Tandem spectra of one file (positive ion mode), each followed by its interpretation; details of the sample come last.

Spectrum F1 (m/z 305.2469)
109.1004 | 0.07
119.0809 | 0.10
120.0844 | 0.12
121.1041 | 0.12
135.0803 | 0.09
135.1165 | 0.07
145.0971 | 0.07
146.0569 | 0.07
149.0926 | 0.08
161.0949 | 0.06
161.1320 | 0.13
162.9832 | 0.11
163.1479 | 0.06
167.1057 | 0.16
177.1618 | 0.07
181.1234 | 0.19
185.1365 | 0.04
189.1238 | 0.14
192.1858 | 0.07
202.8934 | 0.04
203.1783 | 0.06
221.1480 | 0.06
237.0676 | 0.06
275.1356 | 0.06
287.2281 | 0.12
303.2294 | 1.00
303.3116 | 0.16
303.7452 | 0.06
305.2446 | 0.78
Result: Small ions: 163.1479 C12H19+, 161.1320 C12H17+, 135.1165 C10H15+, 135.0803 C9H11O+, 109.1004 C8H13+. Retention 588 s.

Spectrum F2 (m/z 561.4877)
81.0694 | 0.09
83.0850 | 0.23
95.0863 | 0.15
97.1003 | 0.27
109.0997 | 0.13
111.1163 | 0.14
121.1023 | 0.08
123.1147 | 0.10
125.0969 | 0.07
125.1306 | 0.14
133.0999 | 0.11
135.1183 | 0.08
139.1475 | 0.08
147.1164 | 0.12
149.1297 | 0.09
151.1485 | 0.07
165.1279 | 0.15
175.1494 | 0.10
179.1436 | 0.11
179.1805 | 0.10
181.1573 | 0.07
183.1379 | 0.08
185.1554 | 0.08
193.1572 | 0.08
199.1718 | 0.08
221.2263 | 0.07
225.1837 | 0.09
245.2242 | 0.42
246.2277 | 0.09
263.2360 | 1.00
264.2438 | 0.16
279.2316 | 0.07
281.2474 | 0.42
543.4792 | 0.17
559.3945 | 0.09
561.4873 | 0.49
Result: Composition C36H65O4+; not identified further. This scan alone may not settle the call. Retention 591 s.
Annotated peaks: 81.0694 = C6H9+ | 83.0850 = C6H11+ | 97.1003 = C7H13+ | 111.1163 = C8H15+ | 133.0999 = C10H13+ | 139.1475 = C10H19+ | 147.1164 = C11H15+ | 151.1485 = C11H19+ | 181.1573 = C12H21O+ | 183.1379 = C11H19O2+ | 193.1572 = C13H21O+ | 221.2263 = C16H29+ | 225.1837 = C14H25O2+ | 263.2360 = C18H31O+ | 279.2316 = C18H31O2+ | 281.2474 = C18H33O2+ | 561.4873 = C36H65O4+ precursor

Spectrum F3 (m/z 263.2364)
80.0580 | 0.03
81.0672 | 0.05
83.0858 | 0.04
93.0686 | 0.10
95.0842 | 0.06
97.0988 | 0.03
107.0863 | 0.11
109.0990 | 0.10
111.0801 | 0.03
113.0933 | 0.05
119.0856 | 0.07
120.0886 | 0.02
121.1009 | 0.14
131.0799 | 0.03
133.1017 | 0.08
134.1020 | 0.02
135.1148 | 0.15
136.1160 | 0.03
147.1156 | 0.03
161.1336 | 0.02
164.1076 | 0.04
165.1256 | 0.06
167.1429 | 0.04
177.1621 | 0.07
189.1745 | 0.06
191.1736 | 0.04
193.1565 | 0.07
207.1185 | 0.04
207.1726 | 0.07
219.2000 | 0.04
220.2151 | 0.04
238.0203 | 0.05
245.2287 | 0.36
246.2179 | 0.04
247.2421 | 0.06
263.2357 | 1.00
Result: Composition C18H31O+; not identified further. Possibly formed in the source. Retention 591 s.

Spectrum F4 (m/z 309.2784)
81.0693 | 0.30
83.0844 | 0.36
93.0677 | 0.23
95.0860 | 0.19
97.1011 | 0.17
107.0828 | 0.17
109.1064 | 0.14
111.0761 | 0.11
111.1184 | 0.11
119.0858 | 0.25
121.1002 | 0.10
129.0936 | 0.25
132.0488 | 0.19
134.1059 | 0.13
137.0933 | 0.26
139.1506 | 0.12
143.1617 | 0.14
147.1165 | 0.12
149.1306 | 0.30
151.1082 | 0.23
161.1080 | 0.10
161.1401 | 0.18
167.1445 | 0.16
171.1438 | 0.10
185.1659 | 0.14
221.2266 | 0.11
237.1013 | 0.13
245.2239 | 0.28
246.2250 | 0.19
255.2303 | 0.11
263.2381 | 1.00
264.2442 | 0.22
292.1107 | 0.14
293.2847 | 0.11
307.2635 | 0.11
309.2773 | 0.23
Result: Composition C20H37O2+; not identified further. Much of the strong signal is not assigned to this ion. Retention 592 s.

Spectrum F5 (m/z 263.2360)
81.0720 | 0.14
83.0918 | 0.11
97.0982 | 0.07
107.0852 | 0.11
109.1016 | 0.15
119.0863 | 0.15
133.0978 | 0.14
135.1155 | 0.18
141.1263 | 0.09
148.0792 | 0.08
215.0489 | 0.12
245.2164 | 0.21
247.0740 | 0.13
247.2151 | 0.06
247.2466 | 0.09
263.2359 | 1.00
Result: Composition C18H31O+; not identified further. This scan alone may not settle the call. Retention 592 s.

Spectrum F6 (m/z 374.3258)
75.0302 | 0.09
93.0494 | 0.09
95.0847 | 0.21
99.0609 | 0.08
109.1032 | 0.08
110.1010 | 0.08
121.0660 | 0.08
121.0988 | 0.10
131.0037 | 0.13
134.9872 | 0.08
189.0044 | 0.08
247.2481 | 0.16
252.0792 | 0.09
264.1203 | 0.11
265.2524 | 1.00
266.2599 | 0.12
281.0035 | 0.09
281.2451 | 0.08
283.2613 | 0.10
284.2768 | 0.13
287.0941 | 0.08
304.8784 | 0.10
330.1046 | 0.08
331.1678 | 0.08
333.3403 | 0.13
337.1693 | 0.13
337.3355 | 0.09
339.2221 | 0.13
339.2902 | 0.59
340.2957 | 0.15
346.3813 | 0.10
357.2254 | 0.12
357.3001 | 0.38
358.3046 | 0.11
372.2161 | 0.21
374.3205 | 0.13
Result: Ion C21H44NO4+, likely [M+NH4]+ of C21H40O4; structure open. Retention 592 s.

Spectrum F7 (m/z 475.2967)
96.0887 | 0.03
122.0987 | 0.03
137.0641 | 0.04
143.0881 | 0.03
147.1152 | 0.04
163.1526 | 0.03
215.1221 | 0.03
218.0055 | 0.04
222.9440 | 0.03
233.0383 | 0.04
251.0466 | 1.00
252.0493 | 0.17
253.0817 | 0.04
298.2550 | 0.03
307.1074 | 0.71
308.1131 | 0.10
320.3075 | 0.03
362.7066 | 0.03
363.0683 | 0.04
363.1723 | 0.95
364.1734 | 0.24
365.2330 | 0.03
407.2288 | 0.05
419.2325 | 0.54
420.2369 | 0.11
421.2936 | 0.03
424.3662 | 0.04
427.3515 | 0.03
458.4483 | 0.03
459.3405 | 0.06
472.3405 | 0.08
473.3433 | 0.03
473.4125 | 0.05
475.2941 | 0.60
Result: Ion C28H44O4P+, likely [M+H]+ of C28H43O4P; structure open. Likely class: Organic phosphoric acids and derivatives. Retention 593 s.
Chance of each structure for C28H43O4P [M+H]+: bis(2,4-ditert-butylphenyl) hydrogen phosphate, CC(C)(C)c1ccc(OP(=O)(O)Oc2ccc(C(C)(C)C)cc2C(C)(C)C)c(C(C)(C)C)c1 0.30 | bis(2,6-ditert-butylphenyl) hydrogen phosphate, CC(C)(C)c1cccc(C(C)(C)C)c1OP(=O)(O)Oc1c(C(C)(C)C)cccc1C(C)(C)C 0.07 | CC(C)(C)CC(C)(C)c1ccc(OP(=O)(O)Oc2ccc(C(C)(C)CC(C)(C)C)cc2)cc1 0.04 | bis(3,5-ditert-butylphenyl) hydrogen phosphate, CC(C)(C)c1cc(OP(=O)(O)Oc2cc(C(C)(C)C)cc(C(C)(C)C)c2)cc(C(C)(C)C)c1 0.03 | none of these 0.56
Annotated peaks: 251.0466 = C12H12O4P+ | 307.1074 = C16H20O4P+ | 363.1723 = C20H28O4P+ | 419.2325 = C24H36O4P+ (loss of C4H8) | 475.2941 = C28H44O4P+ precursor

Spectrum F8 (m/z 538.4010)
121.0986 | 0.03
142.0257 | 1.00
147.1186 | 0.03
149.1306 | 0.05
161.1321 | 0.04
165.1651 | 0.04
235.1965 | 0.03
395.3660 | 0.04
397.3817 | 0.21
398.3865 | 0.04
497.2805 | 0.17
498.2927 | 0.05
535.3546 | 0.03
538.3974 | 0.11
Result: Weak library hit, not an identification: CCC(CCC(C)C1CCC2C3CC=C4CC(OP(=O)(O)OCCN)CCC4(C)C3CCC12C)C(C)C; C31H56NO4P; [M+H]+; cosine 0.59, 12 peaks. Mass differences fit C2H8NO4P to 397.3817. Retention 593 s.

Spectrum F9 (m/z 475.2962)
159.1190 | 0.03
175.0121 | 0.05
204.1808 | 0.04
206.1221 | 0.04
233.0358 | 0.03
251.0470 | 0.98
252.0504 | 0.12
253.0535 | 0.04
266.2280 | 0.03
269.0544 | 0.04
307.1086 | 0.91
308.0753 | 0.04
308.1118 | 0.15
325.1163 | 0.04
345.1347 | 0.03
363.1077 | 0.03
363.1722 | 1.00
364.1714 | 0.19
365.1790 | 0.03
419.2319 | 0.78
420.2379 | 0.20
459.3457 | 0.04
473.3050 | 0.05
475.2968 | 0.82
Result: Ion C28H44O4P+, likely [M+H]+ of C28H43O4P; structure open. Retention 594 s.
Chance of each structure for C28H43O4P [M+H]+: bis(2,4-ditert-butylphenyl) hydrogen phosphate, CC(C)(C)c1ccc(OP(=O)(O)Oc2ccc(C(C)(C)C)cc2C(C)(C)C)c(C(C)(C)C)c1 0.30 | bis(2,6-ditert-butylphenyl) hydrogen phosphate, CC(C)(C)c1cccc(C(C)(C)C)c1OP(=O)(O)Oc1c(C(C)(C)C)cccc1C(C)(C)C 0.07 | CC(C)(C)CC(C)(C)c1ccc(OP(=O)(O)Oc2ccc(C(C)(C)CC(C)(C)C)cc2)cc1 0.04 | bis(3,5-ditert-butylphenyl) hydrogen phosphate, CC(C)(C)c1cc(OP(=O)(O)Oc2cc(C(C)(C)C)cc(C(C)(C)C)c2)cc(C(C)(C)C)c1 0.03 | none of these 0.56
Annotated peaks: 251.0470 = C12H12O4P+ | 307.1086 = C16H20O4P+ | 363.1722 = C20H28O4P+ | 419.2319 = C24H36O4P+ (loss of C4H8) | 475.2968 = C28H44O4P+ precursor

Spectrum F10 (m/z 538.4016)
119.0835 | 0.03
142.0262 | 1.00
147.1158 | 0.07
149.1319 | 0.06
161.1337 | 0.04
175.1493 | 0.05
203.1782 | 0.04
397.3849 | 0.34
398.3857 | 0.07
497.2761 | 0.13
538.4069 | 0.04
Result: Small ions: 149.1319 C11H17+, 147.1158 C11H15+. Retention 594 s.

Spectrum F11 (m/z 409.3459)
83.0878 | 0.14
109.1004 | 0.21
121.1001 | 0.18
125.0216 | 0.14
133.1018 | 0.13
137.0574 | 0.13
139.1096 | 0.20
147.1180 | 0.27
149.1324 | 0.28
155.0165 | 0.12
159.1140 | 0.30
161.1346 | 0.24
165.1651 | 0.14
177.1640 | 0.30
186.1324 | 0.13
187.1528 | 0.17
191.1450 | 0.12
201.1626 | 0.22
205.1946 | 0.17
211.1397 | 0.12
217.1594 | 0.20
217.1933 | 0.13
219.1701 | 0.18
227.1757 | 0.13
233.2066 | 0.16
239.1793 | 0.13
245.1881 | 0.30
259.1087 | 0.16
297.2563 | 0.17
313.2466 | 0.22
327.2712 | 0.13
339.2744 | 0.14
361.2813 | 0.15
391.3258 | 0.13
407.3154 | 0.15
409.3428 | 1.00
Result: Tentative composition C29H45O+. Retention 594 s.

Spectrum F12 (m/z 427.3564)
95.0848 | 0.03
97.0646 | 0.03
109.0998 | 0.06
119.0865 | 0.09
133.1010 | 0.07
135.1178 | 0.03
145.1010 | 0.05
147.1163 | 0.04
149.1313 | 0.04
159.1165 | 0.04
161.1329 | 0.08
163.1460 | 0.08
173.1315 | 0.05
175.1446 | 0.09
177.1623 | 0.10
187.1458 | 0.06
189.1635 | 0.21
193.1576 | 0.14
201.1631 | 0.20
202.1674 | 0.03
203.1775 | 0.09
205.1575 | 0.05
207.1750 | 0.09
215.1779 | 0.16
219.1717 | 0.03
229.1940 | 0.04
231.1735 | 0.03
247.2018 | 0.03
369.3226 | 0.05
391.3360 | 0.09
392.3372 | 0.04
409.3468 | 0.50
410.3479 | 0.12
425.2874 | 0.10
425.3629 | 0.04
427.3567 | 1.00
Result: Ion C29H47O2+, likely [M+H]+ of C29H46O2; structure open. Retention 595 s.
Annotated peaks: 95.0848 = C7H11+ | 97.0646 = C6H9O+ | 133.1010 = C10H13+ | 145.1010 = C11H13+ | 147.1163 = C11H15+ | 149.1313 = C11H17+ | 159.1165 = C12H15+ | 161.1329 = C12H17+ | 173.1315 = C13H17+ | 177.1623 = C13H21+ | 189.1635 = C14H21+ | 193.1576 = C13H21O+ | 201.1631 = C15H21+ | 205.1575 = C14H21O+ | 215.1779 = C16H23+ | 229.1940 = C17H25+ | 231.1735 = C16H23O+ | 391.3360 = C29H43+ (loss of 2 H2O) | 409.3468 = C29H45O+ (loss of H2O) | 427.3567 = C29H47O2+ precursor

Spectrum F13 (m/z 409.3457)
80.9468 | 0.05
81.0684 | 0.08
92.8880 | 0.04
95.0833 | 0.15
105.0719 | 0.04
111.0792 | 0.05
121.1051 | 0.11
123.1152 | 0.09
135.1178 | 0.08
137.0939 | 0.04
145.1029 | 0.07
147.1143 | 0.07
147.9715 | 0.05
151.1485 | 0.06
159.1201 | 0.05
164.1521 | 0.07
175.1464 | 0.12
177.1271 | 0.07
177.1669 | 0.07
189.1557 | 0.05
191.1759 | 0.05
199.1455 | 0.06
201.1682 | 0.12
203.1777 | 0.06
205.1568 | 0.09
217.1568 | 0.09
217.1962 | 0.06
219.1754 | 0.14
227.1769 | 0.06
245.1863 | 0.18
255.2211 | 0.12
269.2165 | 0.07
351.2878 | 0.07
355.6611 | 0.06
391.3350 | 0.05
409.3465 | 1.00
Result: Tentative composition C29H45O+. This scan alone may not settle the call. Retention 596 s.

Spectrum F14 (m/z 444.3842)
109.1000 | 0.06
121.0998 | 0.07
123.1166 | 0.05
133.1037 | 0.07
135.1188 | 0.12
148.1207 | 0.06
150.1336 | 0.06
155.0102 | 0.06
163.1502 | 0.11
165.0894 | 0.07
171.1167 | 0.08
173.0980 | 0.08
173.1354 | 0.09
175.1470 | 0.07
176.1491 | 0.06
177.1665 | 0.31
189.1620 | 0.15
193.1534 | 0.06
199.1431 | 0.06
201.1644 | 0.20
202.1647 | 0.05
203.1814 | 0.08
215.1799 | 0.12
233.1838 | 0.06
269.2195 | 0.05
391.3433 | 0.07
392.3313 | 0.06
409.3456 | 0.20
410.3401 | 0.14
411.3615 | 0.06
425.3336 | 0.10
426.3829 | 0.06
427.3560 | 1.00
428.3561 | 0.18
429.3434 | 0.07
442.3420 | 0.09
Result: Tentative composition C29H50NO2+. Retention 597 s.
Annotated peaks: 109.1000 = C8H13+ | 121.0998 = C9H13+ | 123.1166 = C9H15+ | 171.1167 = C13H15+ | 175.1470 = C13H19+ | 392.3313 = C28H42N+ (loss of CH8O2) | 409.3456 = C29H45O+ (loss of H2O + NH3) | 410.3401 = C28H44NO+ (loss of CH6O) | 427.3560 = C29H47O2+ (loss of NH3)

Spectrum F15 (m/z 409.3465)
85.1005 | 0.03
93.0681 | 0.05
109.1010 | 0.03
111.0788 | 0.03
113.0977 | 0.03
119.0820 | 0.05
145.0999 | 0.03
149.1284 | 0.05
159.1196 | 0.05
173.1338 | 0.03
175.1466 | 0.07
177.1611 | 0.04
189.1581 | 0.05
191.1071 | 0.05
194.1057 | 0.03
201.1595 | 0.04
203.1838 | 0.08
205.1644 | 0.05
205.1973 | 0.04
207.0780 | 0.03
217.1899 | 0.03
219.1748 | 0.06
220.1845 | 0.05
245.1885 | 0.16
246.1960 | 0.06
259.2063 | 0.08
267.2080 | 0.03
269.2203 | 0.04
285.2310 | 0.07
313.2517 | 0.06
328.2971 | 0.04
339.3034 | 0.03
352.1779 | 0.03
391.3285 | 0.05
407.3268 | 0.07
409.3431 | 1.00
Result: Tentative composition C29H45O+. This scan alone may not settle the call. Retention 597 s.

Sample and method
Organism: Mus musculus
Acquired on: maXis
Health: autism spectrum disorder model
Study: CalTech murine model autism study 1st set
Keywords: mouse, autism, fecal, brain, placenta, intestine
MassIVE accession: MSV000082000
